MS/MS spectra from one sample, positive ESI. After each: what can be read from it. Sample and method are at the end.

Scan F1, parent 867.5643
57.070 | 12 <C4H9+>; 71.086 | 20 <C5H11+>; 79.054 | 15 <C6H7+>; 87.044 | 49 <C4H7O2+>; 89.060 | 100 <C4H9O2+>; 107.085 | 16 <C8H11+>; 133.086 | 50; 133.101 | 16
177.112 | 14 <C8H17O4+>; 867.566 | 97 <C42H84NaO16+ precursor>
Interpretation: [M+Na]+ of C42H84O16; a weak lead is CCCCCCCCCCCCCC(=O)OCCOCCOCCOCCOCCOCCOCCOCCOCCOCCOCCOCCOCCOCCO or something close to it. This ion alone may not settle the call. Confidence 0.53. RT 7.1 min.

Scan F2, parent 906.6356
87.044 | 5 <C4H7O2+>; 89.060 | 28 <C4H9O2+>; 133.086 | 16; 177.112 | 4; 255.232 | 100 <C16H31O2+>; 256.235 | 7
Interpretation: Likely CCCCCCCCCCCCCC(=O)OCCOCCOCCOCCOCCOCCOCCOCCOCCOCCOCCOCCOCCOCCOCCO or a close isomer (C44H88O17, [M+NH4]+). Confidence 0.77. RT 7.1 min.
Chance of each structure for C44H88O17 [M+NH4]+: CCCCCCCCCCCCCC(=O)OCCOCCOCCOCCOCCOCCOCCOCCOCCOCCOCCOCCOCCOCCOCCO (0.77); other (0.23)

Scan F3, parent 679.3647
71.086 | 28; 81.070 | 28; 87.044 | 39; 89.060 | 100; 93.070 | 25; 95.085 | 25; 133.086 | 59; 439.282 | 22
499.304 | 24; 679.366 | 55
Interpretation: Neutral losses: C6H12O6 to 499.304. Low-mass fragments fit 95.085 C7H11+, 93.070 C7H9+, 89.060 C4H9O2+, 87.044 C4H7O2+, 81.070 C6H9+, 71.086 C5H11+. Commonly read as 89.060 (polyethylene glycol unit), though other structures fit. Ranked ion formulas (unconfirmed): C31H55N2O14+, score 0.23. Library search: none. RT 7.1 min.

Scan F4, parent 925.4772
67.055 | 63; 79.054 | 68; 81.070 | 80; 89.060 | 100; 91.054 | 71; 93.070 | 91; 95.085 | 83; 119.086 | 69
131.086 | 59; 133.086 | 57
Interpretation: Low-mass fragments fit 131.086 C10H11+, 119.086 C9H11+, 95.085 C7H11+, 93.070 C7H9+, 91.054 C7H7+, 89.060 C4H9O2+, 81.070 C6H9+, 79.054 C6H7+, 67.055 C5H7+. Commonly read as 91.054 (benzyl or tropylium), 89.060 (polyethylene glycol unit), though other structures fit. No formula scored well. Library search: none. RT 7.2 min.

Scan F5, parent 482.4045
57.070 | 3; 71.086 | 3; 89.060 | 100; 133.086 | 59; 177.112 | 18; 195.123 | 3; 202.107 | 4; 227.201 | 9 <C14H27O2+>
239.149 | 3; 283.175 | 46 <C12H27O7+>
Interpretation: Likely formula C25H52O7 ([M+NH4]+, ion C25H56NO7+). Confidence 0.87. RT 7.2 min.
Chance of each structure for C25H52O7 [M+NH4]+: CCCCCCCCCCCCCOCCOCCOCCOCCOCCOCCO (0.27); CCCCCCCCCCCC(C)OCCOCCOCCOCCOCCOCCO (in silico) (0.08); other (0.65)

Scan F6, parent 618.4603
57.070 | 37 <C4H9+>; 71.086 | 76 <C5H11+>; 85.101 | 42 <C6H13+>; 87.044 | 57 <C4H7O2+>; 89.060 | 100; 117.055 | 37 <C5H9O3+>; 121.065 | 30 <C8H9O+>; 133.086 | 56
247.205 | 40 <C17H27O+>; 291.231 | 41 <C19H31O2+>
Interpretation: Ion formula probably C33H64NO9+. Confidence 0.60. RT 7.2 min.

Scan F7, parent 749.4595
71.086 | 45 <C5H11+>; 73.029 | 53 <C3H5O2+>; 87.044 | 59 <C4H7O2+>; 89.060 | 100 <C4H9O2+>; 93.070 | 34 <C7H9+>; 95.085 | 41 <C7H11+>; 115.075 | 92 <C6H11O2+>; 133.086 | 55
311.272 | 41; 749.468 | 42 <C36H70NaO14+ precursor>
Interpretation: Ion formula probably C36H70NaO14+. This ion alone may not settle the call. Confidence 0.54. RT 7.2 min.

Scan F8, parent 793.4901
57.070 | 13 <C4H9+>; 71.086 | 25 <C5H11+>; 73.029 | 15 <C3H5O2+>; 81.070 | 15 <C6H9+>; 87.044 | 45 <C4H7O2+>; 89.060 | 100 <C4H9O2+>; 93.070 | 13 <C7H9+>; 115.075 | 15 <C6H11O2+>
133.086 | 47; 793.491 | 12 <C38H74NaO15+ precursor>
Interpretation: Likely formula C38H74O15 ([M+Na]+, ion C38H74NaO15+). This ion alone may not settle the call. Confidence 0.77. RT 7.2 min.

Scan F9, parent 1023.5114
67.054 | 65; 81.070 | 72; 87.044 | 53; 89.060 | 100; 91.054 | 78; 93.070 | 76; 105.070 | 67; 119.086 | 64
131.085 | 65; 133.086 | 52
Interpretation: Low-mass fragments fit 131.085 C10H11+, 119.086 C9H11+, 105.070 C8H9+, 93.070 C7H9+, 91.054 C7H7+, 89.060 C4H9O2+, 87.044 C4H7O2+, 81.070 C6H9+, 67.054 C5H7+. Commonly read as 91.054 (benzyl or tropylium), 89.060 (polyethylene glycol unit), though other structures fit. No formula scored well. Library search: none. RT 7.2 min.

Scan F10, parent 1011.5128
67.055 | 80 <C5H7+>; 79.054 | 95 <C6H7+>; 81.070 | 89 <C6H9+>; 89.060 | 94 <C4H9O2+>; 91.054 | 94 <C7H7+>; 93.070 | 100 <C7H9+>; 95.086 | 86 <C7H11+>; 105.070 | 80 <C8H9+>
119.085 | 87 <C9H11+>; 131.085 | 73 <C10H11+>
Interpretation: Ion formula probably C49H80NaO20+. This ion alone may not settle the call. Confidence 0.64. RT 7.2 min.

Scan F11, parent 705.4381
57.070 | 20 <C4H9+>; 71.086 | 40 <C5H11+>; 73.029 | 50 <C3H5O2+>; 85.101 | 21 <C6H13+>; 87.044 | 53 <C4H7O2+>; 89.060 | 90 <C4H9O2+>; 115.075 | 100 <C6H11O2+>; 133.086 | 46
291.231 | 18 <C19H31O2+>; 705.439 | 93 <C34H66NaO13+ precursor>
Interpretation: Ion formula probably C34H66NaO13+. Confidence 0.81. RT 7.2 min.
Chance of each structure for C34H66O13 [M+Na]+: CCCCCCCCCCCCCC(=O)OCCOCCOCCOCCOCCOCCOCCOCCOCCOCC(=O)O (in silico) (0.09); CCCCCCCCCCCC(=O)OCCOCCOCCOCCOCCOCCOCCOCCOCCOCCOC(C)=O (0.05); CCCCCCCCCC(=O)OCCOCCOCCOCCOCCOCCOCCOCCOCCOCCOC(=O)CCC (0.03); other (0.83)

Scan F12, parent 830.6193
57.034 | 100 <C3H5O+>; 59.050 | 32 <C3H7O+>; 81.070 | 8 <C6H9+>; 87.044 | 7 <C4H7O2+>; 89.060 | 11 <C4H9O2+>; 99.080 | 18 <C6H11O+>; 115.075 | 17 <C6H11O2+>; 117.091 | 9 <C6H13O2+>
133.086 | 7; 157.122 | 44 <C9H17O2+>
Interpretation: Ion formula probably C42H88NO14+. Confidence 0.56. RT 7.2 min.
Chance of each structure for C42H84O14 [M+NH4]+: C=CCOCC(C)OCC(C)OCC(C)OCC(C)OCC(C)OCC(C)OCC(C)OCC(C)OCC(C)OCC(C)OCC(C)OCC(C)OCC(C)O (in silico) (0.08); C=CCOC(C)COC(C)COC(C)COC(C)COC(C)COC(C)COC(C)COC(C)COC(C)COC(C)COC(C)COC(C)COC(C)CO (in silico) (0.05); other (0.87)

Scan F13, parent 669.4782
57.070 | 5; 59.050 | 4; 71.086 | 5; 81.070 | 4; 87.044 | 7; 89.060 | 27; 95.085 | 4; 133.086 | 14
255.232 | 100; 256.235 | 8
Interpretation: Low-mass fragments fit 89.060 C4H9O2+, 87.044 C4H7O2+. Commonly read as 89.060 (polyethylene glycol unit), though other structures fit. Ranked ion formulas (unconfirmed): C34H69O12+, score 0.35. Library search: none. RT 7.2 min.

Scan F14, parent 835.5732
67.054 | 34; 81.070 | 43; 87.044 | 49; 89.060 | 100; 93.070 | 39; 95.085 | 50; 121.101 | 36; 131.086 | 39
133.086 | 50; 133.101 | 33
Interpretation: Low-mass fragments fit 131.086 C10H11+, 121.101 C9H13+, 95.085 C7H11+, 93.070 C7H9+, 89.060 C4H9O2+, 87.044 C4H7O2+, 81.070 C6H9+, 67.054 C5H7+. Commonly read as 89.060 (polyethylene glycol unit), though other structures fit. No formula scored well. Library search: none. RT 7.2 min.

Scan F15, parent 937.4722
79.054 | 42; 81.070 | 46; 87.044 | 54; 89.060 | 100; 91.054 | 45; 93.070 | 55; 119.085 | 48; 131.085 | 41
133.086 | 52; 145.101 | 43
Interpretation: Low-mass fragments fit 145.101 C11H13+, 131.085 C10H11+, 119.085 C9H11+, 93.070 C7H9+, 91.054 C7H7+, 89.060 C4H9O2+, 87.044 C4H7O2+, 81.070 C6H9+, 79.054 C6H7+. Commonly read as 91.054 (benzyl or tropylium), 89.060 (polyethylene glycol unit), though other structures fit. No formula scored well. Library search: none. RT 7.2 min.

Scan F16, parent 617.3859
57.070 | 10 <C4H9+>; 71.086 | 20 <C5H11+>; 73.029 | 25 <C3H5O2+>; 85.101 | 12 <C6H13+>; 87.044 | 22 <C4H7O2+>; 89.060 | 38 <C4H9O2+>; 115.075 | 47 <C6H11O2+>; 133.086 | 20
247.206 | 10 <C17H27O+>; 617.387 | 100 <C30H58NaO11+ precursor>
Interpretation: Likely formula C30H58O11 ([M+Na]+, ion C30H58NaO11+). Confidence 0.83. RT 7.3 min.
Chance of each structure for C30H58O11 [M+Na]+: CCCCCCCCCCCCCC(=O)OCCOCCOCCOCCOCCOCCOCCOCC(=O)O (in silico) (0.15); CCCCCCCCCCC=COCCOCCOCCOCCOCCOCCOCCOCCOCC(=O)O (in silico) (0.03); other (0.82)

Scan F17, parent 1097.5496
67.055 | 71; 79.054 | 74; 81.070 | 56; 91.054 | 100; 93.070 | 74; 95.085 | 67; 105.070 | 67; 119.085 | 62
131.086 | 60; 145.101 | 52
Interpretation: Low-mass fragments fit 145.101 C11H13+, 131.086 C10H11+, 119.085 C9H11+, 105.070 C8H9+, 95.085 C7H11+, 93.070 C7H9+, 91.054 C7H7+, 81.070 C6H9+, 79.054 C6H7+, 67.055 C5H7+. Commonly read as 91.054 (benzyl or tropylium), though other structures fit. No formula scored well. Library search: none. RT 7.3 min.

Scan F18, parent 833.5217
67.055 | 52 <C5H7+>; 81.070 | 69 <C6H9+>; 89.060 | 100 <C4H9O2+>; 93.070 | 63 <C7H9+>; 95.085 | 81 <C7H11+>; 119.086 | 53 <C9H11+>; 121.101 | 51 <C9H13+>; 131.085 | 52 <C10H11+>
145.101 | 53 <C11H13+>; 337.288 | 73 <C25H37+>
Interpretation: Likely formula C41H78O15 ([M+Na]+, ion C41H78NaO15+). This ion alone may not settle the call. Confidence 0.86. RT 7.3 min.

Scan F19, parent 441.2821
71.086 | 3 <C5H11+>; 85.101 | 2 <C6H13+>; 121.065 | 2 <C8H9O+>; 159.092 | 3; 160.097 | 3; 187.058 | 10 <C6H12NaO5+>; 188.071 | 7; 205.097 | 2
397.256 | 2; 441.282 | 100 <C22H42NaO7+ precursor>
Interpretation: Likely formula C22H42O7 ([M+Na]+, ion C22H42NaO7+). A better scan would help confirm this. Confidence 0.86. RT 7.3 min.

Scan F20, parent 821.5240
71.086 | 29 <C5H11+>; 81.070 | 14 <C6H9+>; 87.044 | 56 <C4H7O2+>; 89.060 | 100 <C4H9O2+>; 91.054 | 15 <C7H7+>; 131.086 | 15 <C10H11+>; 133.086 | 60; 159.117 | 14 <C12H15+>
177.113 | 15 <C8H17O4+>; 821.525 | 53 <C40H78NaO15+ precursor>
Interpretation: [M+Na]+ of C40H78O15; a weak lead is CCCCCCCC(=O)OCCOCCOCCOCCOCCOCCOCCOCCOCCOCCOCCOCCOC(=O)CCCCCCC or something close to it. This ion alone may not settle the call. Confidence 0.51. RT 7.3 min.

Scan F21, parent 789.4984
67.054 | 20 <C5H7+>; 71.086 | 21 <C5H11+>; 81.070 | 18 <C6H9+>; 87.044 | 44 <C4H7O2+>; 89.060 | 100 <C4H9O2+>; 91.054 | 18 <C7H7+>; 95.085 | 20 <C7H11+>; 133.086 | 48
199.133 | 66 <C11H19O3+>; 215.128 | 21 <C11H19O4+>
Interpretation: Likely formula C39H74O14 ([M+Na]+, ion C39H74NaO14+). This ion alone may not settle the call. Confidence 0.83. RT 7.3 min.

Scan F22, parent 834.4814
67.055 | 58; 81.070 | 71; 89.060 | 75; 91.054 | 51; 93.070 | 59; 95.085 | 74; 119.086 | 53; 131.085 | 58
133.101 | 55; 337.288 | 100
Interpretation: Low-mass fragments fit 131.085 C10H11+, 119.086 C9H11+, 95.085 C7H11+, 93.070 C7H9+, 91.054 C7H7+, 89.060 C4H9O2+, 81.070 C6H9+, 67.055 C5H7+. Commonly read as 91.054 (benzyl or tropylium), 89.060 (polyethylene glycol unit), though other structures fit. No formula scored well. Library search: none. RT 7.3 min.

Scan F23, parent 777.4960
71.086 | 21 <C5H11+>; 81.070 | 25 <C6H9+>; 87.044 | 44 <C4H7O2+>; 89.060 | 95 <C4H9O2+>; 95.085 | 25 <C7H11+>; 107.085 | 19 <C8H11+>; 133.086 | 50; 133.101 | 23
159.117 | 19 <C12H15+>; 777.497 | 100 <C38H74NaO14+ precursor>
Interpretation: Likely formula C38H74O14 ([M+Na]+, ion C38H74NaO14+). This ion alone may not settle the call. Confidence 0.72. RT 7.3 min.

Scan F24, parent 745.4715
67.055 | 19 <C5H7+>; 73.029 | 20 <C3H5O2+>; 81.070 | 17 <C6H9+>; 87.044 | 37 <C4H7O2+>; 89.060 | 89 <C4H9O2+>; 109.101 | 18 <C8H13+>; 133.086 | 35; 199.133 | 100 <C11H19O3+>
200.136 | 19; 215.128 | 36 <C11H19O4+>
Interpretation: Likely formula C37H70O13 ([M+Na]+, ion C37H70NaO13+). This ion alone may not settle the call. Confidence 0.87. RT 7.4 min.

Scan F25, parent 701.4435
67.055 | 14 <C5H7+>; 73.029 | 23 <C3H5O2+>; 87.044 | 38 <C4H7O2+>; 89.060 | 72 <C4H9O2+>; 109.101 | 15 <C8H13+>; 133.086 | 34; 199.133 | 100 <C11H19O3+>; 200.136 | 19
215.128 | 35 <C11H19O4+>; 701.446 | 31 <C35H66NaO12+ precursor>
Interpretation: Likely formula C35H66O12 ([M+Na]+, ion C35H66NaO12+). This ion alone may not settle the call. Confidence 0.87. RT 7.4 min.

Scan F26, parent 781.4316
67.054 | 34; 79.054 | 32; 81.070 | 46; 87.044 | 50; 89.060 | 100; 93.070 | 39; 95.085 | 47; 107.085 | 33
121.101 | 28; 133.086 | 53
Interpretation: Low-mass fragments fit 121.101 C9H13+, 107.085 C8H11+, 95.085 C7H11+, 93.070 C7H9+, 89.060 C4H9O2+, 87.044 C4H7O2+, 81.070 C6H9+, 79.054 C6H7+, 67.054 C5H7+. Commonly read as 89.060 (polyethylene glycol unit), though other structures fit. No formula scored well. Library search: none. RT 7.4 min.

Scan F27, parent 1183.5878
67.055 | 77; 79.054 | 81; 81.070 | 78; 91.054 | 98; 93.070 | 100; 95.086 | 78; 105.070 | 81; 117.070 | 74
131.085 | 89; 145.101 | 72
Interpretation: Low-mass fragments fit 145.101 C11H13+, 131.085 C10H11+, 117.070 C9H9+, 105.070 C8H9+, 95.086 C7H11+, 93.070 C7H9+, 91.054 C7H7+, 81.070 C6H9+, 79.054 C6H7+, 67.055 C5H7+. Commonly read as 91.054 (benzyl or tropylium), though other structures fit. No formula scored well. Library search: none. RT 7.4 min.

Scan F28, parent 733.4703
57.070 | 13 <C4H9+>; 71.086 | 18 <C5H11+>; 81.070 | 11 <C6H9+>; 87.044 | 34 <C4H7O2+>; 89.060 | 79 <C4H9O2+>; 133.086 | 45; 143.107 | 11 <C8H15O2+>; 177.112 | 14 <C8H17O4+>
184.073 | 10 <C9H12O4+•>; 733.470 | 100 <C36H70NaO13+ precursor>
Interpretation: Ion formula probably C36H70NaO13+. This ion alone may not settle the call. Confidence 0.66. RT 7.4 min.

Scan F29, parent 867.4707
67.055 | 45 <C5H7+>; 79.054 | 45 <C6H7+>; 81.070 | 70 <C6H9+>; 87.044 | 54 <C4H7O2+>; 89.060 | 100 <C4H9O2+>; 91.054 | 48 <C7H7+>; 93.070 | 63 <C7H9+>; 95.085 | 73 <C7H11+>
119.085 | 51 <C9H11+>; 133.086 | 55
Interpretation: Likely formula C43H72O16 ([M+Na]+, ion C43H72NaO16+). This ion alone may not settle the call. Confidence 0.74. RT 7.4 min.

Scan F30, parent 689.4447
81.070 | 8 <C6H9+>; 87.044 | 8 <C4H7O2+>; 89.060 | 19 <C4H9O2+>; 95.085 | 11 <C7H11+>; 109.101 | 6 <C8H13+>; 121.101 | 9 <C9H13+>; 133.086 | 10; 135.117 | 7 <C10H15+>
313.288 | 9; 689.444 | 100 <C34H66NaO12+ precursor>
Interpretation: Ion formula probably C34H66NaO12+. A better scan would help confirm this. Confidence 0.77. RT 7.4 min.

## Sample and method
Organism: Homo sapiens
Mass spectrometer: Q Exactive
Study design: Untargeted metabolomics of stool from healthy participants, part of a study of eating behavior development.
Method: C18 RP-UHPLC, Q Exactive, positive mode
Clinical group: healthy
Material: stool
Extract: ethanol-water (9:1)
Study: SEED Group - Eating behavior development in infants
Tags: Metabolomics
